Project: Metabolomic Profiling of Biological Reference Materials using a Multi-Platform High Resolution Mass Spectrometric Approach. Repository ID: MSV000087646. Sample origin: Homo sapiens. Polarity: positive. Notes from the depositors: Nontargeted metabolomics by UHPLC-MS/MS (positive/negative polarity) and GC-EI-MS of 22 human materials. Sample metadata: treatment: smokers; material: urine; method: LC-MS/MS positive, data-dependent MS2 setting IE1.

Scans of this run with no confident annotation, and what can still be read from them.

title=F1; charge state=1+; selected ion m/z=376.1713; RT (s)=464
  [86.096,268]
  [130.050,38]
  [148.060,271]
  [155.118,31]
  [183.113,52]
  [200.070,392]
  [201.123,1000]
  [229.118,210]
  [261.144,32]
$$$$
[M+H]+ of C15H25N3O8; a weak lead is Asp-Leu-Glu, CC(C)CC(NC(=O)C(N)CC(=O)O)C(=O)NC(CCC(=O)O)C(=O)O or something close to it. (p = 0.51).
Structure candidates for C15H25N3O8 [M+H]+, most likely first: Asp-Ile-Glu, CCC(C)C(NC(=O)C(N)CC(=O)O)C(=O)NC(CCC(=O)O)C(=O)O (11%); Asp-Leu-Glu, CC(C)CC(NC(=O)C(N)CC(=O)O)C(=O)NC(CCC(=O)O)C(=O)O (9%); CC(C)CC(NC(=O)CC(N)C(=O)O)C(=O)NC(CCC(=O)O)C(=O)O (in silico) (4%); other (76%)
Peak assignments: 86.096: C5H12N+; 148.060: C5H10NO4+; 183.113: C9H15N2O2+ loss of C6H11NO6; 200.070: C12H10NO2+ loss of C3H16N2O6; 201.123: C9H17N2O3+ loss of C6H9NO5; 229.118: C10H17N2O4+ loss of C5H9NO4

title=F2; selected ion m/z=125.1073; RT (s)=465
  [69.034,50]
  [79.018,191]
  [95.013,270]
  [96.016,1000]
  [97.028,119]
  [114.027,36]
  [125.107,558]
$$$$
Tentative composition C7H13N2+. Another ion of the same compound would help confirm this. Much of the strong signal is not assigned to this ion.

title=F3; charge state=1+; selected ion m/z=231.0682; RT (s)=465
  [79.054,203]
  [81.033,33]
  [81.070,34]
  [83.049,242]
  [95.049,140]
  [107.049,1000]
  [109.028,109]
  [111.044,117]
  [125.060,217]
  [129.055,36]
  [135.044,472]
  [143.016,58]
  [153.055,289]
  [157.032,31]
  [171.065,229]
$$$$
Tentative composition C10H15O4S+. (p = 0.86).
Peak assignments: 79.054: C6H7+ loss of C4H8O4S; 83.049: C5H7O+ loss of C5H8O3S; 95.049: C6H7O+ loss of C4H8O3S; 107.049: C7H7O+ loss of C3H8O3S; 109.028: C6H5O2+ loss of C4H10O2S; 111.044: C6H7O2+ loss of C4H8O2S; 125.060: C7H9O2+ loss of C3H6O2S; 135.044: C8H7O2+ loss of C2H8O2S; 143.016: C6H7O2S+ loss of C4H8O2; 153.055: C8H9O3+ loss of C2H6OS; 171.065: C8H11O4+ loss of C2H4S

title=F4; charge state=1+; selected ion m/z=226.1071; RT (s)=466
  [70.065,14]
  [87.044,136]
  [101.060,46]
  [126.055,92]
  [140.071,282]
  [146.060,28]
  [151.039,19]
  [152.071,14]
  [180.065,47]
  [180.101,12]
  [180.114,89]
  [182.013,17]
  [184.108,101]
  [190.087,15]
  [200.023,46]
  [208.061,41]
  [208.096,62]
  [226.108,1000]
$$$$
Likely formula C11H15NO4 ([M+H]+, ion C11H16NO4+). (p = 0.83).
Peak assignments: 70.065: C4H8N+ loss of C7H8O4; 87.044: C4H7O2+ loss of C7H9NO2; 101.060: C5H9O2+ loss of C6H7NO2; 126.055: C6H8NO2+ loss of C5H8O2; 140.071: C7H10NO2+ loss of C4H6O2; 146.060: C9H8NO+ loss of C2H8O3; 151.039: C8H7O3+ loss of C3H9NO; 152.071: C8H10NO2+ loss of C3H6O2; 180.065: C9H10NO3+ loss of C2H6O; 180.101: C10H14NO2+ loss of CH2O2; 190.087: C11H12NO2+ loss of 2 H2O; 208.096: C11H14NO3+ loss of H2O; 226.108: precursor

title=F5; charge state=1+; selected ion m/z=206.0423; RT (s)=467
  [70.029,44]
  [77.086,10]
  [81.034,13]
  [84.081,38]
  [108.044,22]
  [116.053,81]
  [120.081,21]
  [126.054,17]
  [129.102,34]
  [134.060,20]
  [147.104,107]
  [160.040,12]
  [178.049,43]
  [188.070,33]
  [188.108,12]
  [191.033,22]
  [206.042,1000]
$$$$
Ion formula C8H9NNaO4+; adduct and structure open. Another ion of the same compound would help confirm this.

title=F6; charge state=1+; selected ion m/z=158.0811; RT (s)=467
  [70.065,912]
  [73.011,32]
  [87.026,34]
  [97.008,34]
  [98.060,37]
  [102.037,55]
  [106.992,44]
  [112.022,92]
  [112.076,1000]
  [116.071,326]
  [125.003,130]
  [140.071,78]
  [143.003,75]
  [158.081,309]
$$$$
[M+H]+ of C7H11NO3, probably N-acetylproline, CC(=O)N1CCCC1C(=O)O. Class: Carboxylic acids and derivatives. (p = 0.76).
Structure candidates for C7H11NO3 [M+H]+, most likely first: N-acetylproline, CC(=O)N1CCCC1C(=O)O (76%); 2-acetamidopent-4-enoic acid, C=CCC(NC(C)=O)C(=O)O (3%); other (21%)
Peak assignments: 70.065: C4H8N+ pyrrolinium (proline/pyrrolidine immonium); 112.076: C6H10NO+ loss of CH2O2; 116.071: C5H10NO2+ loss of C2H2O; 140.071: C7H10NO2+ loss of H2O; 158.081: precursor

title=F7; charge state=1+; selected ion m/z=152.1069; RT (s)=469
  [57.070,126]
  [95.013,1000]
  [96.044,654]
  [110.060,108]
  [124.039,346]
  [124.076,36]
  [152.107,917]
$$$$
Likely formula C9H13NO ([M+H]+, ion C9H14NO+).

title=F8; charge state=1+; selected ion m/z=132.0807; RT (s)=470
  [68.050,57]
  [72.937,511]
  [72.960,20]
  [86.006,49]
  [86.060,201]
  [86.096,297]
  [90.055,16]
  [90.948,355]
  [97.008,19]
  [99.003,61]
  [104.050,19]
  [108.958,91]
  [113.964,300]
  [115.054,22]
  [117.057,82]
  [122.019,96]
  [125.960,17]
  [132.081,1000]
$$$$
Tentative composition C9H10N+. Much of the strong signal is not assigned to this ion.

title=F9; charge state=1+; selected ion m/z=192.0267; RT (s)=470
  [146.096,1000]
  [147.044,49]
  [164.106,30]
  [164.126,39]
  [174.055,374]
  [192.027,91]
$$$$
Tentative composition C7H7NNaO4+. Another ion of the same compound would help confirm this.

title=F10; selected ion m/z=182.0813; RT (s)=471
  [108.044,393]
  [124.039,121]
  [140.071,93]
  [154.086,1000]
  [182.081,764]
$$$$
Tentative composition C9H12NO3+. A better scan would help confirm this. (p = 0.89).
Peak assignments: 108.044: C6H6NO+ loss of C3H6O2; 124.039: C6H6NO2+ loss of C3H6O; 140.071: C7H10NO2+ loss of C2H2O; 154.086: C8H12NO2+ loss of CO; 182.081: precursor

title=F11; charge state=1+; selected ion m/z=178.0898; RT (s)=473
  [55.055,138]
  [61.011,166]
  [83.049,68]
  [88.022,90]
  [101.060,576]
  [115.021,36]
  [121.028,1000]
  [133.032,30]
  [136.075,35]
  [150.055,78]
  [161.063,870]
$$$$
Losses from the precursor: NH3 to 161.063. Small ions: 101.060 C5H9O2+, 55.055 C4H7+. Formula: undetermined. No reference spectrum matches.

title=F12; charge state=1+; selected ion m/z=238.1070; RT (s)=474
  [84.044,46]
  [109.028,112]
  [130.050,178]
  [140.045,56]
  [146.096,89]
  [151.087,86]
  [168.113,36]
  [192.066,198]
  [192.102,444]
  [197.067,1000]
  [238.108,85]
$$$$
Ion formula C12H16NO4+; adduct and structure open.

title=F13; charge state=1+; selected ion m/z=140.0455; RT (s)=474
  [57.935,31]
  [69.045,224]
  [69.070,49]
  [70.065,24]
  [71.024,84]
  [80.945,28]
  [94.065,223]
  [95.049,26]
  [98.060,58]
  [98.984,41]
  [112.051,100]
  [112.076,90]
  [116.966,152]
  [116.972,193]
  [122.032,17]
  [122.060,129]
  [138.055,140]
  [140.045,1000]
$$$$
Tentative composition C5H6N3O2+.

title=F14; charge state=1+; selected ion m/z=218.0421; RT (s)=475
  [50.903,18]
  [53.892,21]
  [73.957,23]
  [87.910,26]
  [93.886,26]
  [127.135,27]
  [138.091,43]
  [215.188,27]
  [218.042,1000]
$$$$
Ion formula C9H9NNaO4+; adduct and structure open. Another ion of the same compound would help confirm this.

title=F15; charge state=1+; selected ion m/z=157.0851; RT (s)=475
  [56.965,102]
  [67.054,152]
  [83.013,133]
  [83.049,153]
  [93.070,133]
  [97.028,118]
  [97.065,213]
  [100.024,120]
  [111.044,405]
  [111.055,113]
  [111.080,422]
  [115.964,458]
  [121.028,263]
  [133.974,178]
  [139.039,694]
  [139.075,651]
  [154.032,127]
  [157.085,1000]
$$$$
Likely formula C8H12O3 ([M+H]+, ion C8H13O3+). (p = 0.82).
Peak assignments: 67.054: C5H7+ loss of C3H6O3; 83.013: C4H3O2+ loss of C4H10O; 83.049: C5H7O+ loss of C3H6O2; 93.070: C7H9+ loss of CH2O2 + H2O; 97.028: C5H5O2+ loss of C3H8O; 97.065: C6H9O+ loss of C2H4O2; 111.044: C6H7O2+ loss of C2H6O; 111.080: C7H11O+ loss of CH2O2; 139.075: C8H11O2+ loss of H2O; 157.085: precursor

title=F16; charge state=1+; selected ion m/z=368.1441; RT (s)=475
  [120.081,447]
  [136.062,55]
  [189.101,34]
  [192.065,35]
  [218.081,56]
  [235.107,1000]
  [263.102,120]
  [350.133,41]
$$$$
[M+H]+ of C16H21N3O7; a weak lead is Asp-Phe-Ser, NC(CC(=O)O)C(=O)NC(Cc1ccccc1)C(=O)NC(CO)C(=O)O or something close to it. (p = 0.52).
Structure candidates for C16H21N3O7 [M+H]+, most likely first: Asp-Phe-Ser, NC(CC(=O)O)C(=O)NC(Cc1ccccc1)C(=O)NC(CO)C(=O)O (24%); NC(CC(=O)NC(Cc1ccccc1)C(=O)NC(CO)C(=O)O)C(=O)O (in silico) (5%); other (71%)
Peak assignments: 120.081: C8H10N+; 218.081: C12H12NO3+ loss of C4H10N2O4; 235.107: C12H15N2O3+ loss of C4H7NO4; 263.102: C13H15N2O4+ loss of C3H7NO3

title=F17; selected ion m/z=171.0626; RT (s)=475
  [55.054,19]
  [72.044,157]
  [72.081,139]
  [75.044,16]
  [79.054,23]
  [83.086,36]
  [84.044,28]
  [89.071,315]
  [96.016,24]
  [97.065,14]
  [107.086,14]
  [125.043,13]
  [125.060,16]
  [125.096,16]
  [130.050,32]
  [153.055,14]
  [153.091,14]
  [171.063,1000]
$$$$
Tentative composition C6H12NaO4+.

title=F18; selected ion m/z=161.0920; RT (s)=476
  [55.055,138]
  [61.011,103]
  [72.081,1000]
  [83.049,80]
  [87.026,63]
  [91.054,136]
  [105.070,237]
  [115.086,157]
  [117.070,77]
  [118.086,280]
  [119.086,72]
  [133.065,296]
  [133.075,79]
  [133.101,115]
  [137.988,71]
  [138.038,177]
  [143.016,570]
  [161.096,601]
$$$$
Likely formula C6H12N2O3 ([M+H]+, ion C6H13N2O3+).

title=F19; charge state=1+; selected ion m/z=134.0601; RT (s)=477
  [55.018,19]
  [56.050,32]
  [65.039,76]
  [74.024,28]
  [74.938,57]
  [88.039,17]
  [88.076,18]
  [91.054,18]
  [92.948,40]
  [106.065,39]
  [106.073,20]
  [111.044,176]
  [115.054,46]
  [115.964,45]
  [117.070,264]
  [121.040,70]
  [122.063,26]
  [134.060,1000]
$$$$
Tentative composition C8H8NO+.

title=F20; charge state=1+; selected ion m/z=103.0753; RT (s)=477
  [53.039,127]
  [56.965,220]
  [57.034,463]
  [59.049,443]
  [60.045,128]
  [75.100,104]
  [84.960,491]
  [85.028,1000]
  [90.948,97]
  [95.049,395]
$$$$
Likely formula C5H10O2 ([M+H]+, ion C5H11O2+).

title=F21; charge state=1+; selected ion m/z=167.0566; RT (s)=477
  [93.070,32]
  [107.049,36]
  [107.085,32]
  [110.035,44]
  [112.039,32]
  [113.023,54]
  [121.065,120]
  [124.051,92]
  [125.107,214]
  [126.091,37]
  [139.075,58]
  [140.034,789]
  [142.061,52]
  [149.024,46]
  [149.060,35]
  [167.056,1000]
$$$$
Tentative composition C6H7N4O2+. The call may need more than this one scan.

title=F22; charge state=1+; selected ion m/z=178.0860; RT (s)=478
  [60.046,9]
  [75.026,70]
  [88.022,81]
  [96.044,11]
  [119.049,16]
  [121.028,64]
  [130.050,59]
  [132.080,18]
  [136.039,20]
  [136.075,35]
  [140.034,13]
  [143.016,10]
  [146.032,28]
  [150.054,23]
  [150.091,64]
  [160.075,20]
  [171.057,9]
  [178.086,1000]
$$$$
Tentative composition C10H12NO2+.

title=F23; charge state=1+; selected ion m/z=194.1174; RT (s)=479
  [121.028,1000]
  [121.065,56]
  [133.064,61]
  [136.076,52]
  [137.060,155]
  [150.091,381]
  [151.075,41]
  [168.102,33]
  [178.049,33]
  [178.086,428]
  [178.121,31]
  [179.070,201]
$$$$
Likely formula C11H15NO2 ([M+H]+, ion C11H16NO2+). (p = 0.84).
Structure candidates for C11H15NO2 [M+H]+, most likely first: N-butyl-4-hydroxybenzamide, CCCCNC(=O)c1ccc(O)cc1 (7%); 4-hydroxy-N-(2-methylpropyl)benzamide, CC(C)CNC(=O)c1ccc(O)cc1 (6%); other (87%)
Peak assignments: 121.028: C7H5O2+ loss of C4H11N; 121.065: C8H9O+ loss of C3H7NO; 133.064: C9H9O+ loss of C2H7NO; 136.076: C8H10NO+ loss of C3H6O; 137.060: C8H9O2+ loss of C3H7N; 150.091: C9H12NO+ loss of C2H4O; 151.075: C9H11O2+ loss of C2H5N; 178.086: C10H12NO2+ loss of CH4

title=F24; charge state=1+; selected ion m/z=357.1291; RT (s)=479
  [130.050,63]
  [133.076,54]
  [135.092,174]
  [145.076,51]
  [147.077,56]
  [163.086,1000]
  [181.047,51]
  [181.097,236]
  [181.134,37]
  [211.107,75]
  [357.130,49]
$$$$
Tentative composition C15H21N2O8+. (p = 0.58).
Peak assignments: 130.050: C5H8NO3+; 133.076: C8H9N2+; 135.092: C8H11N2+; 145.076: C9H9N2+; 147.077: C5H11N2O3+; 163.086: C9H11N2O+ loss of C6H10O7; 181.097: C9H13N2O2+ loss of C6H8O6; 211.107: C10H15N2O3+ loss of C5H6O5; 357.130: precursor

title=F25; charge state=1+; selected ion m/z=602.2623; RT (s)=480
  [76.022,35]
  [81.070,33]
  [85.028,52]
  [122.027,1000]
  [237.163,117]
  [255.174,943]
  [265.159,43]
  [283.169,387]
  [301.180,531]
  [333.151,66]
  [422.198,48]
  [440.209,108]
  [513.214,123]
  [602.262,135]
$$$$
Tentative composition C28H44NO11S+. (p = 0.76).
Peak assignments: 85.028: C4H5O2+; 122.027: C3H8NO2S+; 237.163: C18H21+; 255.174: C18H23O+; 265.159: C19H21O+; 283.169: C19H23O2+; 301.180: C19H25O3+; 333.151: C19H25O3S+; 422.198: C22H32NO5S+ loss of C6H12O6; 440.209: C22H34NO6S+ loss of C6H10O5; 513.214: C25H37O9S+ loss of C3H7NO2; 602.262: precursor
